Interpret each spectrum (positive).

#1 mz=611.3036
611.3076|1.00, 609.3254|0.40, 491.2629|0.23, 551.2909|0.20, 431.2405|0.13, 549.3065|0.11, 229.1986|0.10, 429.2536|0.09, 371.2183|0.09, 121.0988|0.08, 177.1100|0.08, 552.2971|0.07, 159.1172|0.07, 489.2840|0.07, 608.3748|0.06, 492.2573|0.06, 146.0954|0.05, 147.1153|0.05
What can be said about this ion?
Losses from the precursor: C6H12O6 to 431.2405. Low-mass fragments fit 147.1153 C11H15+, 146.0954 C10H12N+. tR 6.0 min.

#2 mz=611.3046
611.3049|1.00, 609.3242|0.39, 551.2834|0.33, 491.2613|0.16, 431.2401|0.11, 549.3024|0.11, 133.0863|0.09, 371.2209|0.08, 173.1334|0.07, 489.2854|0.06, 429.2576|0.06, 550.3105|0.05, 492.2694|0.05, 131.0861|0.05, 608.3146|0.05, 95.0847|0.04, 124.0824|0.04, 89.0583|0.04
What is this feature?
Losses from the precursor: C2H4O2 to 551.2834, C6H12O6 to 431.2401. Low-mass fragments fit 95.0847 C7H11+, 89.0583 C4H9O2+. tR 6.0 min.

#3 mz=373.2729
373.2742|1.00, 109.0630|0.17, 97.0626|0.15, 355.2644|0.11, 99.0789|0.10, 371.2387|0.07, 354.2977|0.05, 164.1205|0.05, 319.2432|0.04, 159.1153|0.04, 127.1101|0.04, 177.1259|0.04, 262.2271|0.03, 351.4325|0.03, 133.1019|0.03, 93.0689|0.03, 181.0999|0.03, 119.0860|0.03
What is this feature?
Low-mass fragments fit 159.1153 C12H15+, 93.0689 C7H9+. tR 6.0 min.

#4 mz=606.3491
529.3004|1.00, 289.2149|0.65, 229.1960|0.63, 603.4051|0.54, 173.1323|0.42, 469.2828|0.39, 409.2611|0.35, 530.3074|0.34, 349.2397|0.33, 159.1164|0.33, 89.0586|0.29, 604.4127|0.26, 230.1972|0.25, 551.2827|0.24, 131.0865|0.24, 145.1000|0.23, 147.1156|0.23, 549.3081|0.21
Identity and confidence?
Best ion formula, uncertain: C29H52NO12+. This scan alone may not settle the call. tR 6.0 min.

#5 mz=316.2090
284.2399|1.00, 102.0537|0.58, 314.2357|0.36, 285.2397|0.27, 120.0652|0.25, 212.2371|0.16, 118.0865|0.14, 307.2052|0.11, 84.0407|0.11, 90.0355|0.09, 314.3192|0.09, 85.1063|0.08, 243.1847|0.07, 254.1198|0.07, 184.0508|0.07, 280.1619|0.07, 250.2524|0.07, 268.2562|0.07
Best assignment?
Low-mass fragments fit 120.0652 C4H10NO3+, 102.0537 C4H8NO2+. tR 6.0 min.

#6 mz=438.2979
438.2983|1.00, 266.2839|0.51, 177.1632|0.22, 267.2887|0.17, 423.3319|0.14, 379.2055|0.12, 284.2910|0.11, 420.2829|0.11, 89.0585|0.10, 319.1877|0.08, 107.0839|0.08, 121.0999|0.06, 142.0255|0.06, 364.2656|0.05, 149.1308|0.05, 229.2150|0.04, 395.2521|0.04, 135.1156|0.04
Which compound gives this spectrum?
Low-mass fragments fit 149.1308 C11H17+, 135.1156 C10H15+, 121.0999 C9H13+, 89.0585 C4H9O2+. Possible markers: 89.0585 (polyethylene glycol unit). tR 6.0 min.

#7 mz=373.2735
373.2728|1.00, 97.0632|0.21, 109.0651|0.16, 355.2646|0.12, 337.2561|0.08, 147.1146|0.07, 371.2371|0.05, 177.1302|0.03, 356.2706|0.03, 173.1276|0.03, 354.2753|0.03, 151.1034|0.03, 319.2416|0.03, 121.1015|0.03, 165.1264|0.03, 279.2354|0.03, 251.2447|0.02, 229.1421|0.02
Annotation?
Best ion formula, uncertain: C24H37O3+. tR 6.0 min.

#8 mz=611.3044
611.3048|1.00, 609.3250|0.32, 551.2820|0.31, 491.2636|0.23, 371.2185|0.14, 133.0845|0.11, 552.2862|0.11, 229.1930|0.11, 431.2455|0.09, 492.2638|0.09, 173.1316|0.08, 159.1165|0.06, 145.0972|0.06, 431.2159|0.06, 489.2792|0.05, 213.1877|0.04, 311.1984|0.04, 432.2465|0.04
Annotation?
Losses from the precursor: C2H4O2 to 551.2820. Low-mass fragments fit 173.1316 C13H17+, 159.1165 C12H15+. tR 6.0 min.

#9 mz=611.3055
611.3033|1.00 C29H48NaO12+ (precursor), 551.2841|0.23 C29H43O10+ (loss of H5NaO2), 491.2628|0.21 C27H39O8+, 609.3256|0.14, 552.2838|0.08, 431.2453|0.07 C18H39O11+, 229.1951|0.06, 371.2190|0.06, 549.3052|0.05, 133.0972|0.04, 432.2479|0.04, 147.1171|0.04, 159.1105|0.04, 489.2887|0.04 C21H45O12+, 492.2679|0.04, 109.1014|0.03 C8H13+, 203.1201|0.03, 117.0707|0.03
Identity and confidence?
Best ion formula, uncertain: C29H48NaO12+. This scan alone may not settle the call. tR 6.0 min.

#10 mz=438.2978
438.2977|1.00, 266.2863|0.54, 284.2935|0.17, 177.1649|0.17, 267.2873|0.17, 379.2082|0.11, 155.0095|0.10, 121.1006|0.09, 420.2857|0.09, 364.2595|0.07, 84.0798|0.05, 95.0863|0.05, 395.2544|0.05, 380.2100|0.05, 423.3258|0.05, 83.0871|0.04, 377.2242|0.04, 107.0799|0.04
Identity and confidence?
Composition C21H45NO6P+; not identified further. tR 6.0 min.

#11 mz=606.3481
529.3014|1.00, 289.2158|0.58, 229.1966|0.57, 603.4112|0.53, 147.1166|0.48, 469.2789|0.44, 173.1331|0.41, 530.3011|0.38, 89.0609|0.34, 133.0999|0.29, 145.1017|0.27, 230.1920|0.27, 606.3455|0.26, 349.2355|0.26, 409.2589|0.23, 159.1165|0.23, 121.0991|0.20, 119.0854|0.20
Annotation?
Best ion formula, uncertain: C29H52NO12+. This scan alone may not settle the call. tR 6.0 min.

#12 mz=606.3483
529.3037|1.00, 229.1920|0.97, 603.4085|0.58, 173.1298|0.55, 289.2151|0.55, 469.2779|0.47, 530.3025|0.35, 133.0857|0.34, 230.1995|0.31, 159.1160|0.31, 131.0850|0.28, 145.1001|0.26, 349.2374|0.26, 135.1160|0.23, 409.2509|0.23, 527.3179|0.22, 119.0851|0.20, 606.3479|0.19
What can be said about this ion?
Best ion formula, uncertain: C29H52NO12+. This scan alone may not settle the call. tR 6.1 min.

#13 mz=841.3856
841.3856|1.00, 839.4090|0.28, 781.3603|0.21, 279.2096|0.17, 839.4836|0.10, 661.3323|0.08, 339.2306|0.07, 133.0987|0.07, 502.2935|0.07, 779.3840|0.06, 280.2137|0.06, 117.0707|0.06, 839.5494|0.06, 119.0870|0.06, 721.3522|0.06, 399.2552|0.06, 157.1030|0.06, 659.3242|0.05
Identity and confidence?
Losses from the precursor: C2H4O2 to 781.3603. tR 6.1 min.

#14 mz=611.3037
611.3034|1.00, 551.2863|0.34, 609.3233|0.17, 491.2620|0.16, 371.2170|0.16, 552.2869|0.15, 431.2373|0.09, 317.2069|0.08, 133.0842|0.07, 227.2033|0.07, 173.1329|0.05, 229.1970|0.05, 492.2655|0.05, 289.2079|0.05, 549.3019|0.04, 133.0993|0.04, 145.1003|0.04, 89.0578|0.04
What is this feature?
Best ion formula, uncertain: C29H48NaO12+. This scan alone may not settle the call. tR 6.1 min.

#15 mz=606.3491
529.2984|1.00 C27H45O10+ (loss of C2H7NO2), 229.1944|0.90 C17H25+, 173.1329|0.68, 289.2162|0.50, 469.2801|0.44 C28H39NO5+•, 603.4056|0.42, 606.3450|0.34 C29H52NO12+ (precursor), 604.3884|0.33, 147.1152|0.29 C11H15+, 349.2377|0.28, 133.0999|0.26 C10H13+, 470.2869|0.23 C28H40NO5+, 230.1998|0.22, 131.0833|0.22, 409.2574|0.22 C23H37O6+, 556.8712|0.21, 530.3117|0.21 C23H48NO12+ (loss of C6H4), 549.3074|0.21
What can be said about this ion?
Best ion formula, uncertain: C29H52NO12+. This scan alone may not settle the call. tR 6.1 min.

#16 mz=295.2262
179.1417|1.00 C12H19O+, 277.2144|0.95 C18H29O2+ (loss of H2O), 278.2189|0.33, 99.0790|0.29 C6H11O+, 121.1004|0.19 C9H13+, 81.0696|0.19 C6H9+, 161.1308|0.18 C12H17+, 293.2079|0.16, 180.1451|0.13, 133.0999|0.12 C10H13+, 83.0856|0.12 C6H11+, 95.0862|0.12, 235.1690|0.11 C15H23O2+ (loss of C3H8O), 93.0701|0.11 C7H9+, 151.1136|0.11, 111.0783|0.10, 241.1909|0.10, 137.0927|0.09
Identity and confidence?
Tentatively the lipid FA 18:3;O (C18H30O3, [M+H]+). tR 6.1 min.

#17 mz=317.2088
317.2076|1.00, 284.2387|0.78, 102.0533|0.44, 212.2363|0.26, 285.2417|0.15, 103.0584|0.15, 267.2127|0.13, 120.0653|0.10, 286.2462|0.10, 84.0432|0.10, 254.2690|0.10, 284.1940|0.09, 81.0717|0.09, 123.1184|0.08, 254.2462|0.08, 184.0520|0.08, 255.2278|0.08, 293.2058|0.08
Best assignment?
Best ion formula, uncertain: C20H29O3+. This scan alone may not settle the call. Much of the strong signal is not assigned to this ion. tR 6.1 min.

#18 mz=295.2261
277.2155|1.00 C18H29O2+ (loss of H2O), 179.1417|0.53 C12H19O+, 93.0690|0.19 C7H9+, 278.2202|0.18, 135.1140|0.18, 149.1337|0.14, 121.0990|0.13, 81.0684|0.10 C6H9+, 95.0853|0.10 C7H11+, 180.1442|0.10, 151.1090|0.10, 235.1669|0.09 C15H23O2+ (loss of C3H8O), 99.0792|0.08 C6H11O+, 259.2075|0.07, 167.1015|0.07, 153.1290|0.06, 161.0944|0.06 C11H13O+, 221.1497|0.06
Which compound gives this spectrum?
Composition C18H31O3+; not identified further. This scan alone may not settle the call. tR 6.1 min.

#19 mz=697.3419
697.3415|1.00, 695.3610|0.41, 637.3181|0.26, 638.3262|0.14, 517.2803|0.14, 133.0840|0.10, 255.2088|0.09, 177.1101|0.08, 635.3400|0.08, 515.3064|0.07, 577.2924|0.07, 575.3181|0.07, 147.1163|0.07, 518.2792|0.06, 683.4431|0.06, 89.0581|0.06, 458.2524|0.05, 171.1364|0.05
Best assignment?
Losses from the precursor: C2H4O2 to 637.3181. Low-mass fragments fit 147.1163 C11H15+. tR 6.1 min.

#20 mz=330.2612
312.2506|1.00 C18H34NO3+ (loss of H2O), 76.0387|0.72 C2H6NO2+, 313.2586|0.24, 237.2223|0.24, 284.2434|0.17, 149.1354|0.17, 219.2174|0.13, 212.2343|0.13, 83.0836|0.12, 219.2020|0.11, 328.2542|0.09, 109.0999|0.08 C8H13+, 135.1165|0.08 C10H15+, 328.3218|0.08, 285.2413|0.07 C17H33O3+ (loss of CH3NO), 150.1377|0.07, 185.1184|0.07, 210.0979|0.07
Which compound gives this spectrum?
[M+H]+ of C18H35NO4; a weak lead is 3-hydroxyhexadecanoyl glycine, CCCCCCCCCCCCCC(O)CC(=O)NCC(=O)O or something close to it. This scan alone may not settle the call. tR 6.1 min.
Chance of each structure for C18H35NO4 [M+H]+: 3-hydroxyhexadecanoyl glycine, CCCCCCCCCCCCCC(O)CC(=O)NCC(=O)O, p=0.19 | none of these, p=0.81

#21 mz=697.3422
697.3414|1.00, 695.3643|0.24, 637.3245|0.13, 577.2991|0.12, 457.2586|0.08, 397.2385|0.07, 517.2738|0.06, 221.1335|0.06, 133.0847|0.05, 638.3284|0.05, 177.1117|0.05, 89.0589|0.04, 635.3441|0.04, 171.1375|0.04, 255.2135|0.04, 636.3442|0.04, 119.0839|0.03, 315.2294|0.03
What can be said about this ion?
Low-mass fragments fit 171.1375 C10H19O2+, 119.0839 C9H11+, 89.0589 C4H9O2+. Possible markers: 89.0589 (polyethylene glycol unit). tR 6.1 min.

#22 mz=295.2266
277.2144|1.00 C18H29O2+ (loss of H2O), 179.1432|0.94, 278.2223|0.32 C18H30O2+•, 295.2261|0.30 C18H31O3+ (precursor), 161.1276|0.20, 151.1109|0.19 C10H15O+, 93.0690|0.16 C7H9+, 135.1169|0.15 C10H15+, 91.0523|0.14, 259.2035|0.13 C18H27O+ (loss of 2 H2O), 99.0794|0.12 C6H11O+, 123.1133|0.11, 165.1227|0.10, 109.0981|0.09, 121.0983|0.09, 180.1432|0.09, 133.0993|0.09, 95.0842|0.08 C7H11+
What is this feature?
Composition C18H31O3+; not identified further. This scan alone may not settle the call. tR 6.1 min.

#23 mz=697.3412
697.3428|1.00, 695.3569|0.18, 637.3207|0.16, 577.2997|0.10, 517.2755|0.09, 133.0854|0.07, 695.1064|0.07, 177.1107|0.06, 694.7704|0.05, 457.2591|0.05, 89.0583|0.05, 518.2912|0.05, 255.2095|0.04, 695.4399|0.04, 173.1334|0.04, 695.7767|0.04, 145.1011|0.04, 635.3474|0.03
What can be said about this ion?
Losses from the precursor: C6H12O6 to 517.2755. Low-mass fragments fit 145.1011 C11H13+, 133.0854 C6H13O3+, 89.0583 C4H9O2+. Possible markers: 133.0854 (polyethylene glycol unit), 89.0583 (polyethylene glycol unit). tR 6.1 min.

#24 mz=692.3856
615.3351|1.00 C31H51O12+ (loss of C2H7NO2), 133.0852|0.67 C6H13O3+, 255.2101|0.65 C19H27+, 89.0585|0.63 C4H9O2+, 692.3892|0.42, 221.1373|0.39 C10H21O5+, 177.1123|0.39, 159.1159|0.33 C12H15+, 555.3129|0.31 C29H47O10+, 375.2551|0.29 C26H33NO+•, 689.0975|0.29, 87.0423|0.24, 613.3552|0.21 C32H53O11+ (loss of CH5NO3), 689.4340|0.21, 199.1446|0.21, 517.2784|0.21, 256.2156|0.20, 315.2256|0.20
Annotation?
Best ion formula, uncertain: C33H58NO14+. tR 6.1 min.

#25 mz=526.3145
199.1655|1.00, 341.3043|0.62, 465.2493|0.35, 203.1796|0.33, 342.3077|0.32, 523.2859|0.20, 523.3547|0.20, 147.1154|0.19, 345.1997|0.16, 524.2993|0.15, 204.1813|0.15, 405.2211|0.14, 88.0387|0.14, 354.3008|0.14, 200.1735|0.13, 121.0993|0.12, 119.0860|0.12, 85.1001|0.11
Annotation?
Composition C24H49NO9P+; not identified further. This scan alone may not settle the call. tR 6.2 min.

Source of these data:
Organism: Homo sapiens
Acquired on: maXis impact HD
Extract: 90% ethanol-water
Method: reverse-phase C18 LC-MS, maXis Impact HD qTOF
Material: stool (fecal swab)
Project: American Gut Phase 1 - Metabolomics
